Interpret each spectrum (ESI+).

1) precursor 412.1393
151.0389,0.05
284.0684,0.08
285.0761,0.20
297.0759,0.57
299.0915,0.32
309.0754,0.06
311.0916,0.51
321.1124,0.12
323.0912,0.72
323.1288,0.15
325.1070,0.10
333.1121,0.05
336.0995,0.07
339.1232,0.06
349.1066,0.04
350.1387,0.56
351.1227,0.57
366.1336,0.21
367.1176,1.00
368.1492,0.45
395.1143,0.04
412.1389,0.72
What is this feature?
The ion is C22H22NO7+. Eluted at 545 s.

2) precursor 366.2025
86.0958,0.05 C5H12N+
87.0548,0.10 C3H7N2O+
120.0803,0.71 C8H10N+
144.0806,0.16 C10H10N+
162.0912,0.34 C10H12NO+
199.0206,0.06
207.1127,1.00 C11H15N2O2+ (loss of C7H13NO3)
207.1349,0.04
216.0779,0.06
249.0554,0.03
277.0528,0.29
288.0938,0.03
290.2590,0.03
Identity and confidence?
Ion C18H28N3O5+, likely [M+H]+ of C18H27N3O5; structure open. Likely class: Polypeptides. (p = 0.97). Eluted at 547 s.
Ranked candidates for C18H27N3O5 [M+H]+: Ser-Phe-Leu, CC(C)CC(NC(=O)C(Cc1ccccc1)NC(=O)C(N)CO)C(=O)O (0.23); Ser-Phe-Ile, CCC(C)C(NC(=O)C(Cc1ccccc1)NC(=O)C(N)CO)C(=O)O (0.15); none of these (0.62)

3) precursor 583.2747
85.0281,0.05 C4H5O2+
105.0178,0.04
109.0277,0.03
127.0386,0.07 C6H7O3+
145.1009,0.04
159.1166,0.03
163.1114,0.04 C11H15O+
173.1324,0.05 C13H17+
193.1212,0.02
197.1316,0.04
211.1476,0.05 C16H19+
213.1637,0.02
219.1377,0.12 C14H19O2+
225.1633,0.03
243.1381,0.02
243.2107,0.04
253.1950,0.56 C19H25+
271.1703,0.03
271.2056,0.52 C19H27O+
281.1897,0.08 C20H25O+
299.2005,1.00
317.2112,0.13
Which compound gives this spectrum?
The ion is C29H43O12+. (p = 0.98). Eluted at 549 s.

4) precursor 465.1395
86.0961,0.06
121.0278,1.00 C7H5O2+
137.0228,0.10 C7H5O3+
137.1662,0.02
139.1115,0.02
177.0548,0.02
270.0530,0.03
285.0753,0.19 C16H13O5+ (loss of C6H12O6)
303.0498,1.00 C15H11O7+ (loss of C7H14O4)
303.0844,0.06 C16H15O6+ (loss of C6H10O5)
315.0794,0.02
345.0866,0.06
Identity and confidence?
Ion C22H25O11+, likely [M+H]+ of C22H24O11; structure open. (p = 0.89). Eluted at 553 s.

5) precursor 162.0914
81.0697,0.04
91.0539,0.10 C7H7+ (loss of C3H5NO)
93.0695,0.12 C7H9+ (loss of C3H3NO)
95.0488,0.10 C6H7O+ (loss of C4H5N)
95.0853,0.03
103.0539,0.55 C8H7+ (loss of C2H5NO)
105.0696,0.12 C8H9+ (loss of C2H3NO)
107.0488,0.09 C7H7O+ (loss of C3H5N)
107.0853,0.15 C8H11+ (loss of C2HNO)
116.9660,0.08
117.0696,0.10 C9H9+ (loss of CH3NO)
119.0851,0.04 C9H11+ (loss of HNCO)
121.0650,0.03
121.1012,0.04
130.0775,0.04
131.0490,0.12 C9H7O+ (loss of CH5N)
133.0646,0.27 C9H9O+ (loss of CH3N)
135.0803,0.19 C9H11O+ (loss of HCN)
145.0842,0.03
145.1013,0.07
147.0803,0.32
148.0882,1.00
Annotation?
The ion is C10H12NO+. (p = 0.98). Eluted at 560 s.

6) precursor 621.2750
85.0275,0.04 C4H5O2+
95.0852,0.04 C7H11+
107.0851,0.06 C8H11+
109.0280,0.09 C6H5O2+
109.1007,0.40 C8H13+
119.0850,0.21 C9H11+
121.1009,0.08 C9H13+
123.1164,0.05 C9H15+
127.0385,0.26 C6H7O3+
133.1007,0.13 C10H13+
135.1164,0.71 C10H15+
137.0955,0.10 C9H13O+
145.0494,0.05 C6H9O4+
149.1320,0.06 C11H17+
151.1478,0.10 C11H19+
175.1478,0.51 C13H19+
193.1584,0.69 C13H21O+
211.1690,0.27 C13H23O2+
213.0400,0.07
231.0494,0.09 C9H11O7+
444.0827,0.06
459.1078,1.00
Which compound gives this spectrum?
Ion C28H45O15+, likely [M+H]+ of C28H44O15; structure open. (p = 0.83). Eluted at 561 s.

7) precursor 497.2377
95.0851,0.24 C7H11+
97.0279,0.20 C5H5O2+
99.0436,0.21 C5H7O2+
103.0386,0.23 C4H7O3+
107.0851,0.18 C8H11+
109.0280,0.37 C6H5O2+
109.1008,0.22 C8H13+
121.1007,0.15 C9H13+
127.0385,1.00 C6H7O3+
133.1006,0.14 C10H13+
147.1164,0.15 C11H15+
149.0957,0.26 C10H13O+
149.1321,0.20 C11H17+
151.1480,0.13 C11H19+
163.1480,0.18 C12H19+
173.1323,0.21 C13H17+
175.1478,0.47 C13H19+
191.1426,0.50 C13H19O+
193.1583,0.47 C13H21O+
209.1532,0.26 C13H21O2+
229.1793,0.22 C13H25O3+
285.2061,0.34
Annotation?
Best ion formula, uncertain: C25H37O10+. Another ion of the same compound would help confirm this. (p = 0.87). Eluted at 563 s.

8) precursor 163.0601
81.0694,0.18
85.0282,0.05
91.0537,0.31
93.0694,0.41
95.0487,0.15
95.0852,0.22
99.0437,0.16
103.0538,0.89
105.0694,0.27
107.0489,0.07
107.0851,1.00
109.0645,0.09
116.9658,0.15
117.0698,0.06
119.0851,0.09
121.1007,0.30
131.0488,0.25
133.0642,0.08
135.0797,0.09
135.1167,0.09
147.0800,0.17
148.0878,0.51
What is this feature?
Best ion formula, uncertain: C6H11O5+. Much of the strong signal is not assigned to this ion. Eluted at 564 s.

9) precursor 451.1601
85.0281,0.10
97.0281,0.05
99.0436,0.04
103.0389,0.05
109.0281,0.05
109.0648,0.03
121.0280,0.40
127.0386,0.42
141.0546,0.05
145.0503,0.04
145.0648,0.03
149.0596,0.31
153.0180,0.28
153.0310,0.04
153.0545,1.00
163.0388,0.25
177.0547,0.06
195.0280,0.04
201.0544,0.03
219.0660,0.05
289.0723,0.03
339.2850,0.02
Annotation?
Fragments with one fitting formula: 153.0545 C8H9O3+, 127.0386 C6H7O3+, 109.0281 C6H5O2+, 97.0281 C5H5O2+, 85.0281 C4H5O2+. No formula scored well. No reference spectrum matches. Eluted at 565 s.

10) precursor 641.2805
85.0282,0.09 C4H5O2+
99.0435,0.09 C5H7O2+
107.0850,0.14 C8H11+
109.0281,0.12 C6H5O2+
121.1004,0.07 C9H13+
127.0386,0.62 C6H7O3+
133.1007,0.94 C10H13+
135.0805,0.08 C9H11O+
137.0956,0.60 C9H13O+
145.0492,0.10 C6H9O4+
149.1317,0.17 C11H17+
151.0390,0.09 C8H7O3+
173.1322,0.11 C13H17+
187.0599,0.15 C8H11O5+
191.1426,0.96 C13H19O+
253.0705,0.18 C12H13O6+
271.0820,0.10
299.0915,1.00
331.0812,0.21
332.0856,0.20
333.0867,0.23
415.1228,0.05 C18H23O11+
What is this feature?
The ion is C31H45O14+. (p = 0.94). Eluted at 566 s.

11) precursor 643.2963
85.0280,0.08 C4H5O2+
95.0850,0.12 C7H11+
99.0433,0.13 C5H7O2+
109.0278,0.35 C6H5O2+
109.1006,0.49 C8H13+
119.0850,0.27 C9H11+
121.1009,0.10 C9H13+
123.0806,0.08 C8H11O+
127.0385,1.00 C6H7O3+
133.1006,0.20 C10H13+
135.1164,0.91 C10H15+
137.0956,0.16 C9H13O+
145.0495,0.10 C6H9O4+
149.1318,0.12 C11H17+
151.1114,0.10 C10H15O+
151.1478,0.11 C11H19+
175.1478,0.62 C13H19+
187.0597,0.15 C8H11O5+
193.1582,0.97 C13H21O+
211.1687,0.64 C13H23O2+
253.0707,0.56 C12H13O6+
271.0806,0.16 C12H15O7+
Which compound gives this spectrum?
Best ion formula, uncertain: C31H47O14+. (p = 0.71). Eluted at 569 s.

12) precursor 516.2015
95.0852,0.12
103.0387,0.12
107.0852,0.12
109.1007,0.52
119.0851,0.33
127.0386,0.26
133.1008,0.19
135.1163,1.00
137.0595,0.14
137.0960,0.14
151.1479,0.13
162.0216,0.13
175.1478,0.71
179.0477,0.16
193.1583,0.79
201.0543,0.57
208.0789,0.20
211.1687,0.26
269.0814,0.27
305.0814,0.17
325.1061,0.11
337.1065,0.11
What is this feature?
Fragments with one fitting formula: 151.1479 C11H19+, 137.0960 C9H13O+, 137.0595 C8H9O2+, 135.1163 C10H15+, 133.1008 C10H13+, 127.0386 C6H7O3+, 119.0851 C9H11+, 109.1007 C8H13+, 107.0852 C8H11+, 103.0387 C4H7O3+, 95.0852 C7H11+. Formula candidates: C22H34N3O9S+, score 0.37. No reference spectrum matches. Eluted at 574 s.

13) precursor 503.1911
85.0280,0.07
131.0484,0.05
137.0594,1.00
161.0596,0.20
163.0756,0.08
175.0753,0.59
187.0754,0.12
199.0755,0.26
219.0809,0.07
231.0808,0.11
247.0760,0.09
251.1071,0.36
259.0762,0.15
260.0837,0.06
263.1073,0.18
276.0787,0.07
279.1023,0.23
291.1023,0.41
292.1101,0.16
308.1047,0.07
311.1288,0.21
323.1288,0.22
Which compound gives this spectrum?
Fragments with one fitting formula: 137.0594 C8H9O2+, 131.0484 C9H7O+, 85.0280 C4H5O2+. No formula scored well. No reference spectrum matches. Eluted at 574 s.

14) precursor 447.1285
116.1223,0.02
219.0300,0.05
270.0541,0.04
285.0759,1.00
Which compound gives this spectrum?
The ion is C22H23O10+. Eluted at 575 s.

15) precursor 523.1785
96.0300,0.01
173.1321,0.08 C13H17+
191.1426,0.05 C13H19O+
203.0518,0.02
245.0628,0.12 C8H14NaO7+
289.0529,1.00 C9H14NaO9+
293.0939,0.02
330.8730,0.01
479.1912,0.04
523.1806,0.06 C23H32NaO12+ precursor
What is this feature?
Ion C23H32NaO12+, likely [M+Na]+ of C23H32O12; structure open. Another ion of the same compound would help confirm this. (p = 0.80). Eluted at 578 s.

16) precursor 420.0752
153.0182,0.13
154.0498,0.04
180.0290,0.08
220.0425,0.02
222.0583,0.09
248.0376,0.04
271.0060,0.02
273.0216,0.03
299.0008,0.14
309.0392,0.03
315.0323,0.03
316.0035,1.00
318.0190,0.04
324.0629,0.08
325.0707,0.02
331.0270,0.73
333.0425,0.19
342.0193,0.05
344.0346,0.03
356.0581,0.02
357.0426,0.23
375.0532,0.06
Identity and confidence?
The ion is C19H18NO8S+. Eluted at 580 s.

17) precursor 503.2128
91.0055,0.07
123.0436,0.10 C7H7O2+
126.9940,0.06
137.0594,0.06 C8H9O2+
151.0380,0.06 C8H7O3+
163.0742,0.07 C10H11O2+
165.0904,0.45 C10H13O2+
177.0544,0.10 C10H9O3+
177.0907,0.32 C11H13O2+
189.0911,0.07 C12H13O2+
193.0867,0.06
197.9750,0.05
201.0548,0.10 C12H9O3+
219.1376,1.00 C14H19O2+
227.1062,0.07 C15H15O2+
231.1032,0.07
243.1380,0.10 C16H19O2+
247.1330,0.13 C15H19O3+
283.0568,0.06
295.0604,0.07
299.3594,0.05
What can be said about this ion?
Best ion formula, uncertain: C23H35O12+. (p = 0.66). Eluted at 586 s.

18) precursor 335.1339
81.0331,0.18 C5H5O+
85.0280,0.16 C4H5O2+
85.0643,0.30 C5H9O+
95.0488,0.11 C6H7O+
97.0279,0.15 C5H5O2+
97.0343,0.03
99.0440,0.08 C5H7O2+
109.0279,0.14 C6H5O2+
113.0592,0.34 C6H9O2+
127.0386,0.13 C6H7O3+
127.0749,1.00 C7H11O2+
131.0698,0.21 C6H11O3+
141.0542,0.05 C7H9O3+ (loss of C7H14O6)
145.0854,0.91 C7H13O3+ (loss of C7H10O6)
155.0699,0.17 C8H11O3+ (loss of C6H12O6)
168.9951,0.14
181.0119,0.04 C8H5O5+ (loss of C6H18O4)
253.1952,0.05
271.2061,0.04
Annotation?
The ion is C14H23O9+. This scan alone may not settle the call. (p = 0.92). Eluted at 589 s.

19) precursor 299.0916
81.0331,0.02
109.0279,0.06 C6H5O2+ (loss of C11H10O3)
256.0727,0.21 C15H12O4+•
284.0678,1.00 C16H12O5+•
299.0913,0.65 C17H15O5+ precursor
Identity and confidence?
Ion C17H15O5+, likely [M+H]+ of C17H14O5; structure open. Likely class: Flavonoids. (p = 0.86). Eluted at 590 s.
Ranked candidates for C17H14O5 [M+H]+: Apigenin dimethyl ether, COc1ccc(-c2cc(=O)c3c(O)cc(OC)cc3o2)cc1 (0.12); none of these (0.88)

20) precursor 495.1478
99.9060,0.04
125.0782,0.04
137.1334,0.04
139.1115,0.11 C9H15O+
163.1482,0.05 C12H19+
181.1580,0.04 C12H21O+
191.1424,0.05 C13H19O+
201.1485,0.08 C11H21O3+
203.1274,0.11 C10H19O4+
209.1530,0.14 C13H21O2+
241.1429,0.06 C13H21O4+
257.1756,0.07
286.8637,0.03
301.2005,0.10
339.1014,0.04
357.1160,0.26 C16H21O9+ (loss of C5H7NaO3)
435.1247,0.07 C19H24NaO10+ (loss of C2H4O2)
495.1476,1.00 C21H28NaO12+ precursor
Identity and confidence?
Ion C21H28NaO12+, likely [M+Na]+ of C21H28O12; structure open. Another ion of the same compound would help confirm this. (p = 0.78). Eluted at 591 s.

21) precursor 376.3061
81.0696,0.07 C6H9+
84.0440,0.29 C4H6NO+
88.0752,1.00 C4H10NO+
93.0693,0.05 C7H9+
105.0692,0.06 C8H9+
107.0848,0.05 C8H11+
113.0594,0.05 C6H9O2+
126.0543,0.14 C6H8NO2+
127.0748,0.14 C7H11O2+
131.0689,0.05 C6H11O3+
133.1008,0.05 C10H13+
145.0855,0.36 C7H13O3+
153.0552,0.05
186.0758,0.08
204.0860,0.07
255.8525,0.05
260.2346,0.05
278.2473,0.11 C18H32NO+ (loss of C2H10O4)
292.2619,0.06 C19H34NO+ (loss of CH8O4)
296.2604,0.08
304.2653,0.06
322.2736,0.13 C20H36NO2+ (loss of 3 H2O)
What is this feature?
Best ion formula, uncertain: C20H42NO5+. (p = 0.74). Eluted at 592 s.
Ranked candidates for C20H41NO5 [M+H]+: 2-[2-[2-(2-aminoethoxy)ethoxy]ethoxy]ethyl dodecanoate, CCCCCCCCCCCC(=O)OCCOCCOCCOCCN (0.13); none of these (0.87)

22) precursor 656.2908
88.0388,0.21 C3H6NO2+
107.0486,0.32 C7H7O+
109.0643,0.16 C7H9O+
132.0282,0.08 C4H6NO4+
134.0443,0.22 C4H8NO4+
135.0436,1.00 C8H7O2+
149.0959,0.05 C10H13O+
153.0544,0.09 C8H9O3+
191.1438,0.06
204.0654,0.15 C11H10NO3+
208.0600,0.06 C10H10NO4+
209.1539,0.04
214.0936,0.02
222.0758,0.57 C11H12NO4+
226.0698,0.04
232.0602,0.75 C12H10NO4+
240.0862,0.04 C11H14NO5+
250.0706,0.45 C12H12NO5+
268.0815,0.27 C12H14NO6+
290.6876,0.03
394.4517,0.03
Identity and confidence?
Best ion formula, uncertain: C31H46NO14+. (p = 0.51). Eluted at 594 s.

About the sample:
Source: Sorghum bicolor
Mass spectrometer: Orbitrap Fusion
Preparation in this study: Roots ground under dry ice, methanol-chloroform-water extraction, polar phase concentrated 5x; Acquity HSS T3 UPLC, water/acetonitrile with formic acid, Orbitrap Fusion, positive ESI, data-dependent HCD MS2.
Sample: method: HSS T3 reversed-phase LC, positive ESI, Orbitrap Fusion; material: root; strain: accession PI29
Data set: Sorghum Root Metabolomics
